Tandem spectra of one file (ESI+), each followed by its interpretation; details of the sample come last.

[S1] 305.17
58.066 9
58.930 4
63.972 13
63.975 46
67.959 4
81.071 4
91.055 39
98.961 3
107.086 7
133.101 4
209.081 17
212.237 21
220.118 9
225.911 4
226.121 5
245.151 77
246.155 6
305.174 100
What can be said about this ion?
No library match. Formula: undetermined. Small ions: 107.086 C8H11+, 91.055 C7H7+, 81.071 C6H9+, 58.066 C3H8N+. Commonly read as 91.055 (benzyl or tropylium), though other structures fit. Elutes at 324 s.

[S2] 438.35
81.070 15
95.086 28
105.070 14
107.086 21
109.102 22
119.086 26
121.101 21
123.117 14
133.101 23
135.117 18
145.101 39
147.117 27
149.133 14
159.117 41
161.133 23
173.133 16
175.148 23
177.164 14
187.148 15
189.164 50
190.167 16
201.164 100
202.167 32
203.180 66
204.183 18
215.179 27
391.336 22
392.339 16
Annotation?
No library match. Formula: undetermined. Small ions: 159.117 C12H15+, 147.117 C11H15+, 145.101 C11H13+, 119.086 C9H11+, 95.086 C7H11+. Elutes at 324 s.

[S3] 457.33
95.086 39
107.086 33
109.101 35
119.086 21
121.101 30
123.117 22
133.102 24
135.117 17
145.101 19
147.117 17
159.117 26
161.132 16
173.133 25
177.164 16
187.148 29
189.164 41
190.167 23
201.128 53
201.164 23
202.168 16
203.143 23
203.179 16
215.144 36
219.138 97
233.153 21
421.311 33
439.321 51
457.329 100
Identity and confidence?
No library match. Formula: undetermined. Small ions: 173.133 C13H17+, 159.117 C12H15+, 109.101 C8H13+, 107.086 C8H11+, 95.086 C7H11+. Elutes at 324 s.

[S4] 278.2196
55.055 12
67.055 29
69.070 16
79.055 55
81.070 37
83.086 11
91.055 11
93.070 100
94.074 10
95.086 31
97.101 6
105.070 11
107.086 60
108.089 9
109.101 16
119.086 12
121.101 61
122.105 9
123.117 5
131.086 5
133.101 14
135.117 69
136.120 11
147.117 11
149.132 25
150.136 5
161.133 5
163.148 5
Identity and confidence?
The ion is C18H29O2+. Class: Fatty Acyls. The selected precursor is its M+1 isotope peak. (p = 0.98). Elutes at 326 s.

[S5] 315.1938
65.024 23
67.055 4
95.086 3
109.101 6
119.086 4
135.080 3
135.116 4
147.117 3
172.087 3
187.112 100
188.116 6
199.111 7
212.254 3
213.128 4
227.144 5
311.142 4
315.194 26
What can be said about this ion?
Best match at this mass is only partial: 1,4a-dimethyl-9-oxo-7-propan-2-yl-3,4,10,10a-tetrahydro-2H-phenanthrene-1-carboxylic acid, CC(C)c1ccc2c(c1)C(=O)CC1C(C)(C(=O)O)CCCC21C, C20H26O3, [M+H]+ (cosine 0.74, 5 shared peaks). Formula: undetermined. Small ions: 109.101 C8H13+. Elutes at 327 s.

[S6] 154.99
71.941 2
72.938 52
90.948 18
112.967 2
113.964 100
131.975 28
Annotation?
Reads as inorganic or metal-containing ion. (p = 0.80). Elutes at 328 s.

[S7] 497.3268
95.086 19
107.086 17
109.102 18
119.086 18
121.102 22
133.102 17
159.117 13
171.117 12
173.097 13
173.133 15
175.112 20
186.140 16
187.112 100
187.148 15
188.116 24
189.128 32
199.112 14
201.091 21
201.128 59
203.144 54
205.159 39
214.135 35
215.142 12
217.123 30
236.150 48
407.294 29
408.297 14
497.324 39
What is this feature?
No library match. Formula: undetermined. Small ions: 173.133 C13H17+, 119.086 C9H11+, 109.102 C8H13+, 107.086 C8H11+, 95.086 C7H11+. Elutes at 329 s.

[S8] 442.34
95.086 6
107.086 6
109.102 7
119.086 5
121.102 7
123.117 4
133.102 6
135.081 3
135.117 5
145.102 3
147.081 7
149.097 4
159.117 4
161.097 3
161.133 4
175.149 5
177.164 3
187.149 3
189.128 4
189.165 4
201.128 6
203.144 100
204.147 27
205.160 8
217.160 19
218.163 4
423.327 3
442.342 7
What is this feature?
Ion C29H45O3+, likely [M+H]+ of C29H44O3; structure open. The selected precursor is its M+1 isotope peak. (p = 0.83). Elutes at 329 s.

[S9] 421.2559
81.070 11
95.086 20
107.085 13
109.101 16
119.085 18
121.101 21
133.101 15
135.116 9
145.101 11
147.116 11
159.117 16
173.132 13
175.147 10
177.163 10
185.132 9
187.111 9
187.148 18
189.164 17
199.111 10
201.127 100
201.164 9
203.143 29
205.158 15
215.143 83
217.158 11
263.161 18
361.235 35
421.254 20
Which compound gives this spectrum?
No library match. Formula: undetermined. Small ions: 159.117 C12H15+, 119.085 C9H11+, 109.101 C8H13+, 107.085 C8H11+, 95.086 C7H11+. Elutes at 331 s.

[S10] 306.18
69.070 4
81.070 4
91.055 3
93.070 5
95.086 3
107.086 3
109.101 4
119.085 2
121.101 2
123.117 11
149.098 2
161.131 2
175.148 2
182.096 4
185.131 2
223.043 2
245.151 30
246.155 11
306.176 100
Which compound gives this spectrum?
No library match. Formula: undetermined. Small ions: 123.117 C9H15+, 109.101 C8H13+, 93.070 C7H9+, 81.070 C6H9+, 69.070 C5H9+. Elutes at 335 s.

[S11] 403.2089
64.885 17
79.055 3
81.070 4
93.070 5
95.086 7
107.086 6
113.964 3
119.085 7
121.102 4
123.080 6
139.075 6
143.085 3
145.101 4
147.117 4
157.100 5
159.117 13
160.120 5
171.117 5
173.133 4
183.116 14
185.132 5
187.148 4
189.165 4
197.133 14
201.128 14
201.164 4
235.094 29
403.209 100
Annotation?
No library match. Formula: undetermined. Small ions: 159.117 C12H15+, 119.085 C9H11+, 107.086 C8H11+, 95.086 C7H11+, 93.070 C7H9+. Elutes at 337 s.

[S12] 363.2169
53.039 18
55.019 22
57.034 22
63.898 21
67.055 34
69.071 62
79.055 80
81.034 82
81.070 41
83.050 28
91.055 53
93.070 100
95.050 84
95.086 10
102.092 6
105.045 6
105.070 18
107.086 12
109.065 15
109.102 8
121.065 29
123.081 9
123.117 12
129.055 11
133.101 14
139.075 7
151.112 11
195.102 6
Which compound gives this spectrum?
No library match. Formula: undetermined. Small ions: 95.050 C6H7O+, 93.070 C7H9+, 81.034 C5H5O+, 79.055 C6H7+, 69.071 C5H9+. Elutes at 338 s.

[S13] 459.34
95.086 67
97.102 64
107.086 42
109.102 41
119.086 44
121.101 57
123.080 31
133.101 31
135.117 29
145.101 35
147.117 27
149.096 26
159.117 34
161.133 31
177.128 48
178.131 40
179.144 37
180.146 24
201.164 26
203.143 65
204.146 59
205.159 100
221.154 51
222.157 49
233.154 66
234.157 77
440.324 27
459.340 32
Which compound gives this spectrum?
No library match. Formula: undetermined. Small ions: 119.086 C9H11+, 109.102 C8H13+, 107.086 C8H11+, 97.102 C7H13+, 95.086 C7H11+. Elutes at 338 s.

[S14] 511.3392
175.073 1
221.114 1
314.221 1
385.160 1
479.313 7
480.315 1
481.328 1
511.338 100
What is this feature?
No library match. Formula: undetermined. Elutes at 341 s.

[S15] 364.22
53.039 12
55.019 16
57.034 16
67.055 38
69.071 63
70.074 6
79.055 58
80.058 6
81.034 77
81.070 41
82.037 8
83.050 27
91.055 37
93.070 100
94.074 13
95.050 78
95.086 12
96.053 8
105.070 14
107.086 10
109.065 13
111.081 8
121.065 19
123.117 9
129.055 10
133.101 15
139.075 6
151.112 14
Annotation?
Ion formula probably C21H31O5+. The selected precursor is its M+1 isotope peak. (p = 0.90). Elutes at 341 s.

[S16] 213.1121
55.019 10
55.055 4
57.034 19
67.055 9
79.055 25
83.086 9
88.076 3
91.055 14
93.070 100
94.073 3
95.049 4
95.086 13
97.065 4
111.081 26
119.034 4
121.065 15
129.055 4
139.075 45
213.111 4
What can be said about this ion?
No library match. Formula: undetermined. Small ions: 111.081 C7H11O+, 93.070 C7H9+, 91.055 C7H7+, 79.055 C6H7+, 57.034 C3H5O+. Elutes at 341 s.

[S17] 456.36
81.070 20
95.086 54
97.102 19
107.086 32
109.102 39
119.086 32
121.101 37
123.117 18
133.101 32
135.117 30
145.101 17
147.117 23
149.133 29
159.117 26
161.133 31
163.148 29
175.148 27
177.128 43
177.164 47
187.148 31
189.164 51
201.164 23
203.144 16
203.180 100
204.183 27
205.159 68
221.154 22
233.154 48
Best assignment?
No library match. Formula: undetermined. Small ions: 161.133 C12H17+, 119.086 C9H11+, 109.102 C8H13+, 107.086 C8H11+, 95.086 C7H11+. Elutes at 343 s.

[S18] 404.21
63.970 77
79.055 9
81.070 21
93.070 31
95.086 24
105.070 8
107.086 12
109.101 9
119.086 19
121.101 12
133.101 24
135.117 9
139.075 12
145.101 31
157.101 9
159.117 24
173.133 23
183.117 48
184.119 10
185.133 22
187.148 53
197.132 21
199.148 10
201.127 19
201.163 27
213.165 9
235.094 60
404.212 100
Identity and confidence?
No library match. Formula: undetermined. Small ions: 173.133 C13H17+, 159.117 C12H15+, 145.101 C11H13+, 95.086 C7H11+, 93.070 C7H9+. Elutes at 344 s.

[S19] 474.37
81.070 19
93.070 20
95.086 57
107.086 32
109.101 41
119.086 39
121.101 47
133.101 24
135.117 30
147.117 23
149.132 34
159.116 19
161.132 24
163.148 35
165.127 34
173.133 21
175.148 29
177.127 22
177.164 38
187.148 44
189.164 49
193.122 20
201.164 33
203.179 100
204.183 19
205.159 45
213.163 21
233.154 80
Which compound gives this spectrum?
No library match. Formula: undetermined. Small ions: 163.148 C12H19+, 149.132 C11H17+, 119.086 C9H11+, 109.101 C8H13+, 95.086 C7H11+. Elutes at 344 s.

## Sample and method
Organism: Euphorbiaceae
Instrument: Q-Exactive Plus
Preparation in this study: Crude EtOAc extracts of plant material; Q-Exactive Plus, data-dependent MS2, positive ionisation mode.
Study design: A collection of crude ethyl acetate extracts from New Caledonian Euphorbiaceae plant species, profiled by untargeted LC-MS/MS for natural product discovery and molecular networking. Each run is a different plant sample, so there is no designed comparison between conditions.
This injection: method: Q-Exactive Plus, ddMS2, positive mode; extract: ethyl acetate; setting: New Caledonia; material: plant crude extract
Data set: New Caledonian Euphorbiaceae part1
